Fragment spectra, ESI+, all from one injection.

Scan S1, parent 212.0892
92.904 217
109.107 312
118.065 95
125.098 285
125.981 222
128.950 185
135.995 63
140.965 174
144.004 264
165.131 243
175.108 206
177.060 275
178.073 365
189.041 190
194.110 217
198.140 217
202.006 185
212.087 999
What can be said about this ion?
Ion formula probably C8H15NNaO4+. This ion alone may not settle the call. Much of the strong signal is not assigned to this ion. Retention 2.3 min.

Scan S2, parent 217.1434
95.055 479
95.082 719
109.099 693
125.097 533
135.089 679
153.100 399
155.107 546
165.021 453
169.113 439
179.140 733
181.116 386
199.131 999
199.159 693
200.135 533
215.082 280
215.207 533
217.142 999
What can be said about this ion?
Ion formula C11H21O4+; adduct and structure open. This scan alone may not settle the call. Much of the strong signal is not assigned to this ion. Retention 4.5 min.

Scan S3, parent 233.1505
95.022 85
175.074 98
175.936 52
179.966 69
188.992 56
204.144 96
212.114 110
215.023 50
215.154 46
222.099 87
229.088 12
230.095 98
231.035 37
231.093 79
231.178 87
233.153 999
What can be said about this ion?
Ion formula probably C13H22NaO2+. This ion alone may not settle the call. Retention 4.4 min.

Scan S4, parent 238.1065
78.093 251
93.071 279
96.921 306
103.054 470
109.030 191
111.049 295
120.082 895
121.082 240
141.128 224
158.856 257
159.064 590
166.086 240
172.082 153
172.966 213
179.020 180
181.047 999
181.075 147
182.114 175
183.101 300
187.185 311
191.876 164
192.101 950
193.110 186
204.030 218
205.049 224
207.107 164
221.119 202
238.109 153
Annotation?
Ion formula probably C12H16NO4+. Much of the strong signal is not assigned to this ion. Retention 3.0 min.

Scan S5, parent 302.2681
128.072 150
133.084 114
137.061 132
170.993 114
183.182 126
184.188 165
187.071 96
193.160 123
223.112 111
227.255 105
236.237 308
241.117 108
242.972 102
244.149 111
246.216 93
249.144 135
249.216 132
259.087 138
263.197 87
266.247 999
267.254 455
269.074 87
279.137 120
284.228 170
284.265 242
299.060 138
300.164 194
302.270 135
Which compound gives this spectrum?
Ion formula probably C17H36NO3+. Retention 4.6 min.

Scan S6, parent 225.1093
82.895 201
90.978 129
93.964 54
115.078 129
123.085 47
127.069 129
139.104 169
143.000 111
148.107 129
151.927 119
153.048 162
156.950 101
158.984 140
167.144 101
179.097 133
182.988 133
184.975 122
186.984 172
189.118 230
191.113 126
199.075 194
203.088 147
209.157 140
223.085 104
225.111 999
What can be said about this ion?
Ion formula probably C10H18NaO4+. This ion alone may not settle the call. Much of the strong signal is not assigned to this ion. Retention 4.0 min.

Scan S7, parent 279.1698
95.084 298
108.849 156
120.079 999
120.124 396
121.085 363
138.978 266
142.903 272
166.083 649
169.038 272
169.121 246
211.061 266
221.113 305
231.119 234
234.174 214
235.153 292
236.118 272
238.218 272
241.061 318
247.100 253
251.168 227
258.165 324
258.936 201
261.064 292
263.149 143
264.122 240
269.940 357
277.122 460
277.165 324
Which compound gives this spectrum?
Ion formula probably C15H23N2O3+. This scan alone may not settle the call. Much of the strong signal is not assigned to this ion. Retention 2.7 min.

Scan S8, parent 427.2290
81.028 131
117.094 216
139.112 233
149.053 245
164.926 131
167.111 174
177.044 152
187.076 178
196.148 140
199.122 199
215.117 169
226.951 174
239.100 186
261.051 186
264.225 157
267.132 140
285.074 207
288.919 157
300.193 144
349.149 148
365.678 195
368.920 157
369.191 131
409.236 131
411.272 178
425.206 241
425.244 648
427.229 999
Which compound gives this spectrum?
Ion formula probably C21H34F2NaO5+. This ion alone may not settle the call. Much of the strong signal is not assigned to this ion. Retention 4.3 min.

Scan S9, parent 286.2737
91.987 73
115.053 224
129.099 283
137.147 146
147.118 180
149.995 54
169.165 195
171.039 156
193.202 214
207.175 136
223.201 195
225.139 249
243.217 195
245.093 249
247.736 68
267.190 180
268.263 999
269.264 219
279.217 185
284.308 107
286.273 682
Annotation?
Ion formula probably C17H36NO2+. Retention 5.2 min.

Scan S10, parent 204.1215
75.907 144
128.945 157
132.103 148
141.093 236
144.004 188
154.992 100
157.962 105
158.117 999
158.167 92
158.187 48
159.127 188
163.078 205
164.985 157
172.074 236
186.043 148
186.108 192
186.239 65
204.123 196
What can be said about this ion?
Ion formula C9H18NO4+; adduct and structure open. This scan alone may not settle the call. Retention 2.8 min.

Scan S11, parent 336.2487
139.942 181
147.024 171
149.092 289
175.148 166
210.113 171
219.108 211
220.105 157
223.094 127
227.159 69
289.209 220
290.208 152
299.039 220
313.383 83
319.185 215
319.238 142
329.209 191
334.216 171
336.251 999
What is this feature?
Ion formula probably C18H35NNaO3+. This ion alone may not settle the call. Retention 4.6 min.

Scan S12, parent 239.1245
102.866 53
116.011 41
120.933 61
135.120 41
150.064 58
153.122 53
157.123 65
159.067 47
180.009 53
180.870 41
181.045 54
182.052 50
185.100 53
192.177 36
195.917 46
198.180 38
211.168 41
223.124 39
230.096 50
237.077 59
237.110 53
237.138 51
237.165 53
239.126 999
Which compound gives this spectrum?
Ion formula probably C11H20NaO4+. This ion alone may not settle the call. Retention 4.5 min.

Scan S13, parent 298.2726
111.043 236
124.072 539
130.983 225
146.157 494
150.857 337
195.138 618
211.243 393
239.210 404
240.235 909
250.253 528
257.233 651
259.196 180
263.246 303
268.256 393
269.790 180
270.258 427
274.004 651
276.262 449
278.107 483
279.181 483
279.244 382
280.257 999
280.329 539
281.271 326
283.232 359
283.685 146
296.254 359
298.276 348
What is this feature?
Ion formula probably C18H36NO2+. Much of the strong signal is not assigned to this ion. Retention 5.0 min.

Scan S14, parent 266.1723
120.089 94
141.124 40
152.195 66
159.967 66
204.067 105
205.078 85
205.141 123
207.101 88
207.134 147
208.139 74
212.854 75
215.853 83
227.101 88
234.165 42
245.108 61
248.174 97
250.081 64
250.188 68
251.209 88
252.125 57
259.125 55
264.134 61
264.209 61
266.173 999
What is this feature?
Ion formula probably C13H25NNaO3+. This ion alone may not settle the call. Retention 4.2 min.

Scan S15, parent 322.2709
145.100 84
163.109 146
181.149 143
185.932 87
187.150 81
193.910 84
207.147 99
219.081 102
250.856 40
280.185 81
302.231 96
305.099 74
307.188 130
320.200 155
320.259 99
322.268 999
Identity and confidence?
Ion formula C18H37NNaO2+; adduct and structure open. This ion alone may not settle the call. Retention 5.6 min.

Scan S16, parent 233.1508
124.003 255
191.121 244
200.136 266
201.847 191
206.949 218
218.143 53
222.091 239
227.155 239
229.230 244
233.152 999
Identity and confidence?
Ion formula probably C13H22NaO2+. This ion alone may not settle the call. Much of the strong signal is not assigned to this ion. Retention 4.7 min.

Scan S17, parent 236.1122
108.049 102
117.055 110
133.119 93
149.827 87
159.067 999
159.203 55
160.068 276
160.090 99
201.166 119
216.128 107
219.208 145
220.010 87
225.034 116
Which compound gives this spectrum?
Ion formula probably C9H18NO6+. This ion alone may not settle the call. Much of the strong signal is not assigned to this ion. Retention 3.1 min.

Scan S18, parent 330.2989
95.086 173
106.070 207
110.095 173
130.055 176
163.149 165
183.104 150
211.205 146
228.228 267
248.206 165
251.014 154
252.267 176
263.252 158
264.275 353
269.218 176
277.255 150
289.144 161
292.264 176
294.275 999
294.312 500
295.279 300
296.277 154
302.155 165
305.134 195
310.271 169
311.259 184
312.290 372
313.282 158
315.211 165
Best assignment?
Ion formula probably C19H40NO3+. This scan alone may not settle the call. Much of the strong signal is not assigned to this ion. Retention 5.2 min.

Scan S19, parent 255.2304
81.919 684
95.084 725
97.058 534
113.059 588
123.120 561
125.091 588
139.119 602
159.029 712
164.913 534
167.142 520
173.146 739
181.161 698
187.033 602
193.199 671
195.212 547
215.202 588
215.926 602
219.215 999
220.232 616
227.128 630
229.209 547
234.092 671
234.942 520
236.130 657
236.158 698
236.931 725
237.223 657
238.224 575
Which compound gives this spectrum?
Ion formula probably C16H31O2+. This scan alone may not settle the call. Much of the strong signal is not assigned to this ion. Retention 0.9 min.

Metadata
Organism: Homo sapiens
Acquired on: maXis
Preparation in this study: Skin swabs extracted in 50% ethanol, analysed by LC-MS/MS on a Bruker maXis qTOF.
Sample: material: facial skin swab; time: day 6
Dataset: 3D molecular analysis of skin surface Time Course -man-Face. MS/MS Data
